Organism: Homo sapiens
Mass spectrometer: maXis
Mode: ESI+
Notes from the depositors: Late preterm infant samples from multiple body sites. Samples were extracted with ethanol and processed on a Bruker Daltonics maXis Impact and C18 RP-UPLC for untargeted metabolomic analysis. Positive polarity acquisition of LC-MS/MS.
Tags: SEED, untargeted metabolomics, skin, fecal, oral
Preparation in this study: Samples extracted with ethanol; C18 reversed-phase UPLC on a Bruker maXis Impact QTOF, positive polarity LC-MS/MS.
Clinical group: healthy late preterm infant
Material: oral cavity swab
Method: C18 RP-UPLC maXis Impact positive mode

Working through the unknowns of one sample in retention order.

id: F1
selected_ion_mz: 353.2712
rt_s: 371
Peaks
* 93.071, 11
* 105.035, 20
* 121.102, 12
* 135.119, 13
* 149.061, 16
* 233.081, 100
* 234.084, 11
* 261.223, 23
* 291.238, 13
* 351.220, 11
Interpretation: Composition C21H37O4+; not identified further. Some main peaks are unassigned, so the spectrum may be mixed.

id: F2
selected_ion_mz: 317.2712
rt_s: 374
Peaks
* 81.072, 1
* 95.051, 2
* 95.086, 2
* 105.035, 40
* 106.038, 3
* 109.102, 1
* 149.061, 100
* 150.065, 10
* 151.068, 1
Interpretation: Ion C18H37O4+, likely [M+H]+ of C18H36O4; structure open. Some main peaks are unassigned, so the spectrum may be mixed.

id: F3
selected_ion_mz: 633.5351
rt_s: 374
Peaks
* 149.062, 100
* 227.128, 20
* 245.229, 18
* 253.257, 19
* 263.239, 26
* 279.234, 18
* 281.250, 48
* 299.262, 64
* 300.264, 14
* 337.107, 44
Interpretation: Tentative composition C36H73O8+. A better scan would help confirm this. (p = 0.85)

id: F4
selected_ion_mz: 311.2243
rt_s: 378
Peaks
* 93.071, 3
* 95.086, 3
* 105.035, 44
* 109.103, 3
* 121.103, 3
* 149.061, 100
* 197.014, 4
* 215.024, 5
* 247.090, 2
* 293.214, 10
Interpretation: Composition C18H31O4+; not identified further. A better scan would help confirm this. (p = 0.96)

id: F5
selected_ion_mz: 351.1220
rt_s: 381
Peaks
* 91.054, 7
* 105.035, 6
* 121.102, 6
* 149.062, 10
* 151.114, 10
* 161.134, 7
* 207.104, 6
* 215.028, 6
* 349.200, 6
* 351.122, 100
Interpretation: Composition C21H19O5+; not identified further. A better scan would help confirm this.

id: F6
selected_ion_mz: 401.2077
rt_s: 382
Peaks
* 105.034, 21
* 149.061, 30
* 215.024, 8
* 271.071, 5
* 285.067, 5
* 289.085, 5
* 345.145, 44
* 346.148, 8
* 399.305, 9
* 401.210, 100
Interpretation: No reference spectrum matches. Candidate ion formulas, none certain: C22H29N2O5+ 0.38. Losses from the precursor: C4H8 to 345.145.

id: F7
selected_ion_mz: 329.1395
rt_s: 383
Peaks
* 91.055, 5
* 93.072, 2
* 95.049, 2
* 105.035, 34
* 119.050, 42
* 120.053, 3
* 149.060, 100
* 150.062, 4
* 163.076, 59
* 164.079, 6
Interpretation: Tentatively 2-(2-benzoyloxyethoxy)ethyl 4-methylbenzoate, Cc1ccc(C(=O)OCCOCCOC(=O)c2ccccc2)cc1 (C19H20O5, [M+H]+). Likely class: Benzene and substituted derivatives. (p = 0.61).
Ranked candidates for C19H20O5 [M+H]+: 2-(2-benzoyloxyethoxy)ethyl 4-methylbenzoate, Cc1ccc(C(=O)OCCOCCOC(=O)c2ccccc2)cc1 (0.61); none of these (0.39)

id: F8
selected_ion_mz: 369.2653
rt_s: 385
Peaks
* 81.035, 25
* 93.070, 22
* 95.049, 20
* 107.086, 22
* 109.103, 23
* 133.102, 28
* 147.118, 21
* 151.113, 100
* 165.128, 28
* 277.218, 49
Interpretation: Likely the lipid MG 18:3;O (C21H36O5, [M+H]+). (p = 0.72)

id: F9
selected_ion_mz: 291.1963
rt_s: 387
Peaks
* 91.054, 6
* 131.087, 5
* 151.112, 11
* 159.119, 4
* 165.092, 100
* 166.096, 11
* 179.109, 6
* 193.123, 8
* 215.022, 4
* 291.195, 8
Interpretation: Tentative composition C18H27O3+. (p = 0.66)

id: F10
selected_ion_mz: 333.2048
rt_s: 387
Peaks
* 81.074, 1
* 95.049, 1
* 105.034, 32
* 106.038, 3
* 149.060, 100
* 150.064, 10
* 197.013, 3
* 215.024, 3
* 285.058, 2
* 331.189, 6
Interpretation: Tentative composition C18H30NaO4+. Another ion of the same compound would help confirm this. (p = 0.77)

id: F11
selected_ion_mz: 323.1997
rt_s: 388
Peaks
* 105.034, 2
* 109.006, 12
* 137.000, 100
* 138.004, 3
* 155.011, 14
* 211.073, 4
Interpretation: [M+H]+ of C15H31O5P, probably butyl 3-dibutoxyphosphorylpropanoate, CCCCOC(=O)CCP(=O)(OCCCC)OCCCC. (p = 0.72).
Ranked candidates for C15H31O5P [M+H]+: butyl 3-dibutoxyphosphorylpropanoate, CCCCOC(=O)CCP(=O)(OCCCC)OCCCC (0.72); none of these (0.28)

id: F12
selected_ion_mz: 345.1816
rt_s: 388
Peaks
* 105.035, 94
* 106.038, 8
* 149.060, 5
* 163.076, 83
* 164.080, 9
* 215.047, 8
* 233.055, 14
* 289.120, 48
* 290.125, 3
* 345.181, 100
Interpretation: Ion C15H31NaO5P+, likely [M+Na]+ of C15H31O5P; structure open. Likely class: Organic phosphonic acids and derivatives. A better scan would help confirm this. (p = 0.72).
Ranked candidates for C15H31O5P [M+Na]+: butyl 3-dibutoxyphosphorylpropanoate, CCCCOC(=O)CCP(=O)(OCCCC)OCCCC (0.33); butyl 2-dibutoxyphosphorylpropanoate, CCCCOC(=O)C(C)P(=O)(OCCCC)OCCCC (0.05); none of these (0.62)

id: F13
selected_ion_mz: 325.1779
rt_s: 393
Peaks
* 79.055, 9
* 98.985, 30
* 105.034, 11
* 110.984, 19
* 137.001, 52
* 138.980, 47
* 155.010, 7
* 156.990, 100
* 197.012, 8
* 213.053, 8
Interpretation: Ion C14H30O6P+, likely [M+H]+ of C14H29O6P; structure open. A better scan would help confirm this. (p = 0.84)

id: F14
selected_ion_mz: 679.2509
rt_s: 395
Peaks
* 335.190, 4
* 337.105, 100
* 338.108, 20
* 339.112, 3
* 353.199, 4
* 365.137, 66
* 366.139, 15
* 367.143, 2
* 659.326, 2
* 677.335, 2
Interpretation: Tentative composition C38H40NaO10+. Another ion of the same compound would help confirm this. (p = 0.64)

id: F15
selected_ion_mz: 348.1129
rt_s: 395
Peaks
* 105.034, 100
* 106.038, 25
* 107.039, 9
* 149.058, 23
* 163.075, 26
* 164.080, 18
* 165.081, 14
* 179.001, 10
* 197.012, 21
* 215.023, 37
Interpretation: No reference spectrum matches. No formula scored well.

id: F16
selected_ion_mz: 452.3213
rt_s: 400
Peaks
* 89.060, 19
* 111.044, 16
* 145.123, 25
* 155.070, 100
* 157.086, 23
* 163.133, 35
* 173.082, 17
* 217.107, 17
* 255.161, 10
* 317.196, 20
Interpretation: Tentatively Bis[2-(2-butoxyethoxy)ethyl] hexandioate, CCCCOCCOCCOC(=O)CCCCC(=O)OCCOCCOCCCC (C22H42O8, [M+NH4]+). (p = 0.67).
Ranked candidates for C22H42O8 [M+NH4]+: Bis[2-(2-butoxyethoxy)ethyl] hexandioate, CCCCOCCOCCOC(=O)CCCCC(=O)OCCOCCOCCCC (0.67); bis[2-[2-(2-methylpropoxy)ethoxy]ethyl] hexanedioate, CC(C)COCCOCCOC(=O)CCCCC(=O)OCCOCCOCC(C)C (0.05); none of these (0.28)

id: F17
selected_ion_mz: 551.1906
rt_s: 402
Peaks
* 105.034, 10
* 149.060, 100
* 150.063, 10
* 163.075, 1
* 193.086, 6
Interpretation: Composition C30H31O10+; not identified further. Likely class: Benzene and substituted derivatives. A better scan would help confirm this. (p = 0.95)

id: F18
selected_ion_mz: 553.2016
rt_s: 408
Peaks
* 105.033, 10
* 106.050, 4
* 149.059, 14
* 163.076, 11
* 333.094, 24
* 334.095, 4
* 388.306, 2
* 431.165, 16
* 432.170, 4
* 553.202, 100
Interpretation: Tentative composition C28H34NaO10+. A better scan would help confirm this. (p = 0.73).
Ranked candidates for C28H34O10 [M+Na]+: bis[2-(2-benzoyloxyethoxy)ethyl] hexanedioate, O=C(CCCCC(=O)OCCOCCOC(=O)c1ccccc1)OCCOCCOC(=O)c1ccccc1 (0.26); none of these (0.74)

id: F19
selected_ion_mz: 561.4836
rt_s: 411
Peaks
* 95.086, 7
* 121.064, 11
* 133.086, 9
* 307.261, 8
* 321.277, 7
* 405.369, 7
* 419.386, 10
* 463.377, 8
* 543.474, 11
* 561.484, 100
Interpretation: Composition C36H65O4+; not identified further. A better scan would help confirm this. (p = 0.97)

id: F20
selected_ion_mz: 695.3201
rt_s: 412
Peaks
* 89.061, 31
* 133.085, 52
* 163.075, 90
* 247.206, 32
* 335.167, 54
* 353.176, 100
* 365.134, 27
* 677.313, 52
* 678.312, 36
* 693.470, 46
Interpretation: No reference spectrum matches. Candidate ion formulas, none certain: C42H47O9+ 0.46; C37H47N2O11+ 0.13. Losses from the precursor: H2O to 677.313. Low-mass fragments fit 89.061 C4H9O2+. Commonly read as 89.061 (polyethylene glycol unit), though other structures fit.

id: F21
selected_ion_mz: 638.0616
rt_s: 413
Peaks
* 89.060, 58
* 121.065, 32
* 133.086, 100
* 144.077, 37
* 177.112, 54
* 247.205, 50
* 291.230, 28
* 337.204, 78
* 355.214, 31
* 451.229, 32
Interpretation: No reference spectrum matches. No formula scored well. Low-mass fragments fit 89.060 C4H9O2+. Commonly read as 89.060 (polyethylene glycol unit), though other structures fit.

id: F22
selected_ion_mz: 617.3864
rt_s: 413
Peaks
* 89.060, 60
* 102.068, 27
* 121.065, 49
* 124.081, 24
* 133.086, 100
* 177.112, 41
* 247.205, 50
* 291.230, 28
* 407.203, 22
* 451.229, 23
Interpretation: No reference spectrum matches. No formula scored well. Low-mass fragments fit 89.060 C4H9O2+. Commonly read as 89.060 (polyethylene glycol unit), though other structures fit.

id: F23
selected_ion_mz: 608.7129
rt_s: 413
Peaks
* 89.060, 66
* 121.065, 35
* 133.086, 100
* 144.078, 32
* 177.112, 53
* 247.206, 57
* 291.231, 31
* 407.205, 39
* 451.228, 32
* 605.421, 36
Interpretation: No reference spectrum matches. No formula scored well. Low-mass fragments fit 89.060 C4H9O2+. Commonly read as 89.060 (polyethylene glycol unit), though other structures fit.

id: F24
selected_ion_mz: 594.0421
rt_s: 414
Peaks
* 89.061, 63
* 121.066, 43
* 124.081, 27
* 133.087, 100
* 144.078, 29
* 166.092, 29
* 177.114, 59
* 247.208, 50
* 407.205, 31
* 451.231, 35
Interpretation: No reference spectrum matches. No formula scored well. Low-mass fragments fit 89.061 C4H9O2+. Commonly read as 89.061 (polyethylene glycol unit), though other structures fit.

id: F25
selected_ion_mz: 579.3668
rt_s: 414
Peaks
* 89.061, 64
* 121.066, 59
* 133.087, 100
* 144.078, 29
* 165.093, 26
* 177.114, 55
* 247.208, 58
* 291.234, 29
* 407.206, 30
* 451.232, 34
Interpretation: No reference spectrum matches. No formula scored well. Low-mass fragments fit 89.061 C4H9O2+. Commonly read as 89.061 (polyethylene glycol unit), though other structures fit.

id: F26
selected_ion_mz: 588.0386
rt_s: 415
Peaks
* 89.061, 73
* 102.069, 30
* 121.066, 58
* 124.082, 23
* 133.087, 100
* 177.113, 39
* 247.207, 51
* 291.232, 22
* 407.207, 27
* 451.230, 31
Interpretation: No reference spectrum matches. No formula scored well. Low-mass fragments fit 89.061 C4H9O2+. Commonly read as 89.061 (polyethylene glycol unit), though other structures fit.

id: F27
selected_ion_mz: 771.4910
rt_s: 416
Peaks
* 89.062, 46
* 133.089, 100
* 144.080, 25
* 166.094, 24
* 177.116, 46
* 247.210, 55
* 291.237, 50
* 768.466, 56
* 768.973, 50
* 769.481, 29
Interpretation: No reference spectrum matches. No formula scored well.

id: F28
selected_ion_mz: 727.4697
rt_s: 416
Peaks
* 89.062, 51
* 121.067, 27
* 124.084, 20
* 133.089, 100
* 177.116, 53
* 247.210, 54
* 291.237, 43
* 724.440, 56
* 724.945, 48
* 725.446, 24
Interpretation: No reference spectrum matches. No formula scored well. Low-mass fragments fit 89.062 C4H9O2+. Commonly read as 89.062 (polyethylene glycol unit), though other structures fit.

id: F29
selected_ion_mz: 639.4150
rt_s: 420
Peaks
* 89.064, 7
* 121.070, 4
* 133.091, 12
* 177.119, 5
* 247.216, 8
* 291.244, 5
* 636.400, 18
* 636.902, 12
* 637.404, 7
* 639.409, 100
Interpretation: Tentative composition C33H60NaO10+. A better scan would help confirm this.

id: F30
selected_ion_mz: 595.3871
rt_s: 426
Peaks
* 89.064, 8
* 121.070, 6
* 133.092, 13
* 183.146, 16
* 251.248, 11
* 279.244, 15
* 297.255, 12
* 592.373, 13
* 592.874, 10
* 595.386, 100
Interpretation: Tentative composition C31H56NaO9+. A better scan would help confirm this.
